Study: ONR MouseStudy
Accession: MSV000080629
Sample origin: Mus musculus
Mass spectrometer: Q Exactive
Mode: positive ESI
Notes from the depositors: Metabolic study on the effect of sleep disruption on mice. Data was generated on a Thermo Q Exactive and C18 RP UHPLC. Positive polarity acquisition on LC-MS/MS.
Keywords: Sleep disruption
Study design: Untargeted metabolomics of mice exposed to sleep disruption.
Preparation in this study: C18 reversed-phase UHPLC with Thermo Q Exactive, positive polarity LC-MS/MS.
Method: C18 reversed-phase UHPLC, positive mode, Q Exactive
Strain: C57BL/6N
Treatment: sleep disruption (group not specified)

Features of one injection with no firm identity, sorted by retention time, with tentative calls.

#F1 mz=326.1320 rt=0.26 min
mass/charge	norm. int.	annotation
81.034	10	C5H5O+
84.081	18	C5H10N+
106.951	14
110.021	19	C3H5NNaO2+
113.021	37	C3H6NaO3+
122.021	9	C4H5NNaO2+
122.071	10	C6H8N3+
122.925	100
124.037	11	C4H7NNaO2+
130.086	9	C6H12NO2+
136.037	9	C5H7NNaO2+
153.064	9	C5H10N2NaO2+
178.946	40
180.905	10
186.058	11
191.077	18
192.111	14	C8H15N3NaO+
195.161	13
204.069	17
207.074	13	C8H12N2NaO3+
214.007	26	C4H5N3NaO6+
225.121	11	C9H18N2NaO3+
236.101	53	C9H15N3NaO3+ (C3H6O3 lost)
237.084	36	C9H14N2NaO4+ (C3H7NO2 lost)
242.100	10	C9H17NNaO5+ (C3H4N2O lost)
280.127	32	C11H19N3NaO4+ (CH2O2 lost)
308.121	61	C12H19N3NaO5+ (H2O lost)
326.134	62	C12H21N3NaO6+ precursor
The ion is C12H21N3NaO6+. Likely class: Carboxylic acids and derivatives. This ion alone may not settle the call. Confidence 0.97.

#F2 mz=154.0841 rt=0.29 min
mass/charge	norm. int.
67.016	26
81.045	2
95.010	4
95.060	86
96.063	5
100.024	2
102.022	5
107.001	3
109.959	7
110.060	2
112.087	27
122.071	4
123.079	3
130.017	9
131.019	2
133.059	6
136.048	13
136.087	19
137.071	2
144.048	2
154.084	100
Ion formula probably C6H13NNaO2+. This spectrum alone may not be enough to confirm it.

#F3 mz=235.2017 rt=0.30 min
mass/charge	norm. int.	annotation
58.066	3
60.045	3
70.065	3
72.081	7	C4H10N+
74.060	4
81.034	3
84.045	3
84.081	6	C5H10N+
86.060	4	C4H8NO+
87.044	5	C4H7O2+
97.028	4
98.060	3
98.975	3
102.055	4
104.107	100	C5H14NO+
105.110	6
128.071	3
144.981	2
146.081	3
160.133	4	C8H18NO2+ (C3H9NO lost)
162.991	2
170.081	2
182.081	5
188.092	4
200.092	6
216.087	6
216.123	4
218.103	20
Ion formula probably C11H27N2O3+. This ion alone may not settle the call. Confidence 0.81.

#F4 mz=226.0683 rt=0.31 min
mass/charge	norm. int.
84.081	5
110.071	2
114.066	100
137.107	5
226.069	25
The ion is C8H13NNaO5+. This ion alone may not settle the call.

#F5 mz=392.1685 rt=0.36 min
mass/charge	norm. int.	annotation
70.065	48	C4H8N+
72.081	75	C4H10N+
74.060	17	C3H8NO+
81.034	26	C5H5O+
84.045	83	C4H6NO+
84.081	89	C5H10N+
86.097	18	C5H12N+
88.039	29	C3H6NO2+
89.042	21
102.055	99	C4H8NO2+
110.071	17	C5H8N3+
116.071	31	C5H10NO2+
118.086	51	C5H12NO2+
128.071	26	C6H10NO2+
130.050	64	C5H8NO3+
130.086	38	C6H12NO2+
148.060	100	C5H10NO4+
149.023	44	C8H5O3+
159.077	23	C6H11N2O3+
177.087	17	C6H13N2O4+
181.061	40	C8H9N2O3+
187.071	19	C7H11N2O4+
199.072	28	C8H11N2O4+
217.082	27	C8H13N2O5+
227.066	37	C9H11N2O5+
245.077	22	C9H13N2O6+
256.092	40	C10H14N3O5+
374.146	20
Likely formula C15H25N3O9 ([M+H]+, ion C15H26N3O9+). This scan alone may not settle the call. Confidence 0.71.

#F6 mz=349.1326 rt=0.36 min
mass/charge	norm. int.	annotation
60.056	12
70.065	26	C4H8N+
72.081	20	C4H10N+
74.060	5	C3H8NO+
84.045	10	C4H6NO+
84.081	22	C5H10N+
85.029	6	C4H5O2+
86.097	6	C5H12N+
88.039	5	C3H6NO2+
102.055	8	C4H8NO2+
110.071	16	C5H8N3+
112.087	7	C5H10N3+
116.071	20	C5H10NO2+
118.086	6	C5H12NO2+
128.071	10	C6H10NO2+
130.050	10	C5H8NO3+
130.087	10	C6H12NO2+
138.055	7	C7H8NO2+
148.060	7
153.055	6	C8H9O3+
156.077	22	C6H10N3O2+
158.092	7	C6H12N3O2+
160.133	5
169.061	5	C7H9N2O3+
175.119	100	C6H15N4O2+
176.123	6
332.132	6
349.135	19	C16H21N4O3S+ precursor
Likely formula C16H20N4O3S ([M+H]+, ion C16H21N4O3S+). Confidence 0.78.
Candidates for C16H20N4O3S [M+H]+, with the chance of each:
  N=C(N)NCCCC(NC(=O)Cc1csc2ccccc12)C(=O)O (in silico), p=0.20
  not listed, p=0.80

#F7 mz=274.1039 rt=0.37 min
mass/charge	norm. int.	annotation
70.065	18	C4H8N+
84.044	5	C4H6NO+
84.081	5	C5H10N+
88.039	6	C3H6NO2+
97.028	13	C5H5O2+
109.028	3	C6H5O2+
113.071	5	C5H9N2O+
114.055	4	C5H8NO2+
114.066	7	C4H8N3O+
115.087	8	C5H11N2O+
116.071	5	C5H10NO2+
125.071	10	C6H9N2O+
130.050	22	C5H8NO3+
134.045	6	C4H8NO4+
141.066	5	C6H9N2O2+
142.050	5	C6H8NO3+
158.092	4	C6H12N3O2+
159.077	11	C6H11N2O3+
164.071	2	C9H10NO2+
183.076	4	C8H11N2O3+ (C2H5NO3 lost)
192.065	3
196.073	3	C8H10N3O3+ (C2H6O3 lost)
226.071	3
228.099	9	C9H14N3O4+ (CH2O2 lost)
238.071	9
256.089	3
257.114	2
274.103	100	C10H16N3O6+ precursor
Likely formula C10H15N3O6 ([M+H]+, ion C10H16N3O6+). Confidence 0.78.

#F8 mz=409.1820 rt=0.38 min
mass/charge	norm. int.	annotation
70.065	9	C4H8N+
72.081	33	C4H10N+
81.034	8	C5H5O+
84.044	12	C4H6NO+
84.081	22	C5H10N+
86.097	34	C5H12N+
102.055	8	C4H8NO2+
110.071	13
118.086	9	C5H12NO2+
130.050	7	C5H8NO3+
130.086	7	C6H12NO2+
132.102	25	C6H14NO2+
148.060	15	C5H10NO4+
150.091	34	C9H12NO+
163.061	85
164.107	11	C10H14NO+
198.112	13	C10H16NO3+
216.123	15	C10H18NO4+
226.071	9
247.128	11	C10H19N2O5+
259.129	11	C11H19N2O5+
295.103	14	C11H19O9+
325.139	100	C15H21N2O6+ (CH8O4 lost)
326.143	18
355.150	17	C16H23N2O7+ (3 H2O lost)
373.161	37	C16H25N2O8+ (2 H2O lost)
374.166	8
391.171	16	C16H27N2O9+ (H2O lost)
Likely formula C16H28N2O10 ([M+H]+, ion C16H29N2O10+). Likely class: Carboxylic acids and derivatives. This scan alone may not settle the call. Confidence 0.89.
